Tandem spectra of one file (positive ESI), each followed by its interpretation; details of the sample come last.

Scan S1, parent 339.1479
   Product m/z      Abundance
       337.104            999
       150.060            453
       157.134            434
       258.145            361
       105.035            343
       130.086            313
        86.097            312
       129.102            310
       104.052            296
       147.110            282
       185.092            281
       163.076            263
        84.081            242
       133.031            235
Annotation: Fragments with one fitting formula: 86.097 C5H12N+, 84.081 C5H10N+. Eluted at 76 s.

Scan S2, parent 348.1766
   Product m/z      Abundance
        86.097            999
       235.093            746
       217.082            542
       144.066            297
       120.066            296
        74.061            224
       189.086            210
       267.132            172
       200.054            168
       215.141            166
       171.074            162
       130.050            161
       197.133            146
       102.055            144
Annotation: Tentatively Leu-Thr-Asp, CC(C)CC(N)C(=O)NC(C(=O)NC(CC(=O)O)C(=O)O)C(C)O or a related isomer (C14H25N3O7, [M+H]+). Estimated probability 0.51. Eluted at 25 s.
Fragment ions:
- m/z 74.061 C3H8NO+
- m/z 86.097 C5H12N+
- m/z 102.055 C4H8NO2+
- m/z 120.066 C4H10NO3+
- m/z 130.050 C5H8NO3+
- m/z 144.066 C6H10NO3+
- m/z 189.086 C7H13N2O4+ loss of C7H13NO3
- m/z 215.141 C10H19N2O3+ loss of C4H7NO4
- m/z 217.082 C8H13N2O5+ loss of C6H13NO2
- m/z 235.093 C8H15N2O6+ loss of C6H11NO
Chance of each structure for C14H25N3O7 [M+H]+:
- Ile-Thr-Asp, CCC(C)C(N)C(=O)NC(C(=O)NC(CC(=O)O)C(=O)O)C(C)O, p=0.07
- Leu-Thr-Asp, CC(C)CC(N)C(=O)NC(C(=O)NC(CC(=O)O)C(=O)O)C(C)O, p=0.05
- Ile-Asp-Thr, CCC(C)C(N)C(=O)NC(CC(=O)O)C(=O)NC(C(=O)O)C(C)O, p=0.03
- not listed, p=0.85

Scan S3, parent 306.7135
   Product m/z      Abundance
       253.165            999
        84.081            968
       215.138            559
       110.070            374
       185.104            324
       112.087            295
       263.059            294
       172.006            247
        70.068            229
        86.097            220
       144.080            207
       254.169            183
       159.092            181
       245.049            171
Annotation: Fragments with one fitting formula: 86.097 C5H12N+, 84.081 C5H10N+. Eluted at 47 s.

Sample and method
Sample origin: Homo sapiens
Mass spectrometer: maXis
Preparation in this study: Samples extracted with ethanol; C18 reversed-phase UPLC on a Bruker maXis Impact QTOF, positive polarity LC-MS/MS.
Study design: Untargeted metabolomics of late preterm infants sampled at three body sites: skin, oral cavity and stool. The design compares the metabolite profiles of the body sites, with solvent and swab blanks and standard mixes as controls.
Material: feces
Clinical group: healthy late preterm infant
Method: C18 RP-UPLC maXis Impact positive mode
